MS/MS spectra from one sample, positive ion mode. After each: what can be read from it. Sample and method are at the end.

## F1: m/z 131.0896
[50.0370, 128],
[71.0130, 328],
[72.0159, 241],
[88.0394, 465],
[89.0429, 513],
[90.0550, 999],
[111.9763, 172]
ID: Ion C6H12NO2+, likely [M+H]+ of C6H11NO2; structure open. What was isolated is the M+1 isotope of that ion. Confidence 0.89. Retention time: 31.8 min. Energy setting: 53.

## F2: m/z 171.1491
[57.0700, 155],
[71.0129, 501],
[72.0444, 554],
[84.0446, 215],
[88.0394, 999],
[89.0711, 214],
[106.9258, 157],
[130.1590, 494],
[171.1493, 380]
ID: Ion formula C9H19N2O+; adduct and structure open. A better scan would help confirm this. Some main peaks are unassigned, so the spectrum may be mixed. Retention time: 31.9 min. Energy setting: 53.

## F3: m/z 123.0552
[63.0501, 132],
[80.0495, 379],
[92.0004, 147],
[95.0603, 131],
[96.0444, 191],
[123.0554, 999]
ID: [M+H]+ of C6H6N2O; a weak lead is Nicotinamide, NC(=O)c1cccnc1 or something close to it. Class: Pyridines and derivatives. Confidence 0.52. Retention time: 31.9 min. Energy setting: 53.
Fragment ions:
- 80.0495 = C5H6N+ loss of HNCO
- 95.0603 = C5H7N2+ loss of CO
- 96.0444 = C5H6NO+ loss of HCN
- 123.0554 = C6H7N2O+ (precursor)
Ranked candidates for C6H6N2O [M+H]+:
- Nicotinamide, NC(=O)c1cccnc1, p=48%
- Isonicotinamide, NC(=O)c1ccncc1, p=13%
- not listed, p=39%

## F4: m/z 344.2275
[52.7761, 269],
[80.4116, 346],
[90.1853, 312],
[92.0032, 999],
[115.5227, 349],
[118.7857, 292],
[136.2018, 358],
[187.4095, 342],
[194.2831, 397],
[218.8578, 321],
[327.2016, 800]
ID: Ion formula C14H34NO8+; adduct and structure open. A better scan would help confirm this. Some main peaks are unassigned, so the spectrum may be mixed. Retention time: 31.8 min. Energy setting: 53.

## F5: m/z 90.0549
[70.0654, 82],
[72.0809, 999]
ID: Ion formula C3H8NO2+; adduct and structure open. Some main peaks are unassigned, so the spectrum may be mixed. Retention time: 32.1 min. Energy setting: 53.

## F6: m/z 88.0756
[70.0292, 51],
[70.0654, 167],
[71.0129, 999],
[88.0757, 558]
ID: Ion formula C4H10NO+; adduct and structure open. A better scan would help confirm this. Some main peaks are unassigned, so the spectrum may be mixed. The spectrum may be mixed. Retention time: 32.0 min. Energy setting: 53.

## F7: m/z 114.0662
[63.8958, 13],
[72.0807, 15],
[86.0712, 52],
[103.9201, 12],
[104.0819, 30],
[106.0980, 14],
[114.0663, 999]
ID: Ion formula C4H8N3O+; adduct and structure open. A better scan would help confirm this. Retention time: 31.8 min. Energy setting: 53.

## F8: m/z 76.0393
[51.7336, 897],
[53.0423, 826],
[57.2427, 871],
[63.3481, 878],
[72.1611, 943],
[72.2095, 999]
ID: Ion formula probably C2H6NO2+. A better scan would help confirm this. Some main peaks are unassigned, so the spectrum may be mixed. Retention time: 31.8 min. Energy setting: 53.

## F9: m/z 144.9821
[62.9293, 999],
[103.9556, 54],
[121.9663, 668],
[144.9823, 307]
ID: Likely inorganic or metal-containing ion. Confidence 0.80. Retention time: 31.8 min. Energy setting: 53.

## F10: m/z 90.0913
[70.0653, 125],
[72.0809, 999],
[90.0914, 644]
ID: [M+H]+ of C4H11NO, probably Dimethylethanolamine, CN(C)CCO. Class: Organonitrogen compounds. Confidence 0.77. The spectrum may be mixed. Retention time: 32.1 min. Energy setting: 53.
Fragment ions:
- 72.0809 = C4H10N+ loss of H2O
- 90.0914 = C4H12NO+ (precursor)
Ranked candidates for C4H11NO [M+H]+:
- Dimethylethanolamine, CN(C)CCO, p=77%
- not listed, p=23%

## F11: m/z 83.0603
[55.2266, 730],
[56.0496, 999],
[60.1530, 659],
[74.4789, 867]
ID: Ion formula C4H7N2+; adduct and structure open. A better scan would help confirm this. Some main peaks are unassigned, so the spectrum may be mixed. Retention time: 32.1 min. Energy setting: 53.

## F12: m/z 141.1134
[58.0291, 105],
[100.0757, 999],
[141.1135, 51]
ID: Ion formula probably C6H13N4+. Retention time: 32.0 min. Energy setting: 53.

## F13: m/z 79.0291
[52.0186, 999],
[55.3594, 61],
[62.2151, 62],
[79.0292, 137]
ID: Ion formula C4H3N2+; adduct and structure open. A better scan would help confirm this. Confidence 0.93. Retention time: 32.0 min. Energy setting: 53.
Fragment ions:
- 52.0186 = C3H2N+ loss of HCN
- 79.0292 = C4H3N2+ (precursor)

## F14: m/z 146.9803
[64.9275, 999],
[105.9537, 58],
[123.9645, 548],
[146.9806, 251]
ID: Likely inorganic or metal-containing ion. Confidence 0.80. Retention time: 32.0 min. Energy setting: 53.

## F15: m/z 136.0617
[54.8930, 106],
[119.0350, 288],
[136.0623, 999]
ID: Ion formula C5H6N5+; adduct and structure open. Class: Imidazopyrimidines. A better scan would help confirm this. Confidence 0.98. Retention time: 31.8 min. Energy setting: 53.
Fragment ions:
- 119.0350 = C5H3N4+ loss of NH3
- 136.0623 = C5H6N5+ (precursor)

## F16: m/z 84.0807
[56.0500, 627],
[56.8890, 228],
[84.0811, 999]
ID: Ion C5H10N+, likely [M+H]+ of C5H9N; structure open. Confidence 0.75. The spectrum may be mixed. Retention time: 31.9 min. Energy setting: 53.
Fragment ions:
- 56.0500 = C3H6N+ loss of C2H4
- 84.0811 = C5H10N+ (precursor)
Ranked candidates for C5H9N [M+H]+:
- Pentanenitrile, CCCCC#N, p=6%
- 2-Methylbutyronitrile, CCC(C)C#N, p=6%
- not listed, p=88%

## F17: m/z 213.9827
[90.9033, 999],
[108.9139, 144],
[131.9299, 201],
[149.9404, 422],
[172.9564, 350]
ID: Likely inorganic or metal-containing ion. Confidence 0.80. Retention time: 31.9 min. Energy setting: 53.

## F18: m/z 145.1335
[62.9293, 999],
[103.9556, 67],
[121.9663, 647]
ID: Ion formula C7H17N2O+; adduct and structure open. This ion alone may not settle the call. Some main peaks are unassigned, so the spectrum may be mixed. The spectrum may be mixed. Retention time: 32.0 min. Energy setting: 53.

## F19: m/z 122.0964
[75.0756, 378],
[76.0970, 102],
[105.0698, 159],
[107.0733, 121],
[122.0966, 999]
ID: Ion C8H12N+, likely [M+H]+ of C8H11N; structure open. The spectrum may be mixed. Retention time: 31.8 min. Energy setting: 53.

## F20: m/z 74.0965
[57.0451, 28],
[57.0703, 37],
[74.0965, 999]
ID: Ion formula C4H12N+; adduct and structure open. Class: Organonitrogen compounds. A better scan would help confirm this. Confidence 0.97. Retention time: 31.9 min. Energy setting: 53.
Fragment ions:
- 57.0703 = C4H9+ loss of NH3
- 74.0965 = C4H12N+ (precursor)

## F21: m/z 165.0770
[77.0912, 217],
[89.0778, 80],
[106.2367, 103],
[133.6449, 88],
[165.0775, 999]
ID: Ion formula C7H9N4O+; adduct and structure open. A better scan would help confirm this. Retention time: 31.9 min. Energy setting: 53.

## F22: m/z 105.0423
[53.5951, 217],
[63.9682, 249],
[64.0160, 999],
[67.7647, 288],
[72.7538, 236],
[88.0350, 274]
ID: Ion formula probably C4H6N2Na+. A better scan would help confirm this. Some main peaks are unassigned, so the spectrum may be mixed. Retention time: 32.1 min. Energy setting: 53.

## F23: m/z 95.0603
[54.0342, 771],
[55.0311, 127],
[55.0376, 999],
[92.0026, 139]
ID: Ion formula C5H7N2+; adduct and structure open. Some main peaks are unassigned, so the spectrum may be mixed. Retention time: 32.1 min. Energy setting: 53.

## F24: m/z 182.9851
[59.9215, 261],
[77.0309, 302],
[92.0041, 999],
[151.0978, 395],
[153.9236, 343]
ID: Likely inorganic or metal-containing ion. A better scan would help confirm this. Confidence 0.78. Retention time: 32.0 min. Energy setting: 53.

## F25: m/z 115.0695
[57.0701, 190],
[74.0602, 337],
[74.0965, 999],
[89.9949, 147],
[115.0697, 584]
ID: Ion formula C4H8N3O+; adduct and structure open. What was isolated is the M+1 isotope of that ion. Retention time: 32.0 min. Energy setting: 53.

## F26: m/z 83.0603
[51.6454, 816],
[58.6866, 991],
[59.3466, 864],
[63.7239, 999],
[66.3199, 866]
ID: Ion formula C4H7N2+; adduct and structure open. A better scan would help confirm this. Some main peaks are unassigned, so the spectrum may be mixed. Retention time: 32.0 min. Energy setting: 53.

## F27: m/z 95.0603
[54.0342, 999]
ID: Ion formula C5H7N2+; adduct and structure open. Confidence 1.00. Retention time: 32.1 min. Energy setting: 53.
Fragment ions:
- 54.0342 = C3H4N+ loss of C2H3N

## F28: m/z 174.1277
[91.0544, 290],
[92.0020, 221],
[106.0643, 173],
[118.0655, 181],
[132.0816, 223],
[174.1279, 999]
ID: Ion C12H16N+, likely [M+H]+ of C12H15N; structure open. Confidence 0.78. Retention time: 32.1 min. Energy setting: 53.
Fragment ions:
- 91.0544 = C7H7+ loss of C5H9N
- 106.0643 = C7H8N+ loss of C5H8
- 118.0655 = C8H8N+ loss of C4H8
- 132.0816 = C9H10N+ loss of C3H6
- 174.1279 = C12H16N+ (precursor)
Ranked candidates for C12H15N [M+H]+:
- 2,2,4-Trimethyl-1,2-dihydroquinoline, CC1=CC(C)(C)Nc2ccccc21, p=27%
- CC1(C)C2CC=C(C=CC#N)C1C2, p=8%
- not listed, p=65%

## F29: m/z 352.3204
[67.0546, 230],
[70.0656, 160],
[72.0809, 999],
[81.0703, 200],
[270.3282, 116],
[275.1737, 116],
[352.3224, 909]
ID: [M+H]+ of C22H41NO2; a weak lead is 2-(dimethylamino)ethyl (9Z,12Z)-octadeca-9,12-dienoate, CCCCCC=CCC=CCCCCCCCC(=O)OCCN(C)C or something close to it. Class: Fatty Acyls. Confidence 0.52. Retention time: 32.0 min. Energy setting: 53.
Fragment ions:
- 67.0546 = C5H7+
- 70.0656 = C4H8N+
- 72.0809 = C4H10N+
- 81.0703 = C6H9+
- 352.3224 = C22H42NO2+ (precursor)
Ranked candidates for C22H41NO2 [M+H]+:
- 2-(dimethylamino)ethyl (9Z,12Z)-octadeca-9,12-dienoate, CCCCCC=CCC=CCCCCCCCC(=O)OCCN(C)C, p=52%
- N-(1-hydroxybutan-2-yl)octadeca-9,12-dienamide, CCCCCC=CCC=CCCCCCCCC(=O)NC(CC)CO, p=5%
- not listed, p=43%

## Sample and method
Mass spectrometer: Thermo Q Exactive Orbitrap
Run type: pooled QC
Sample: chromatography: HILIC; Merck SeQuant ZIC-HILIC (150 x 2.1 mm, 5 µm); sample source: Quality Control; material: Duodenum
Study: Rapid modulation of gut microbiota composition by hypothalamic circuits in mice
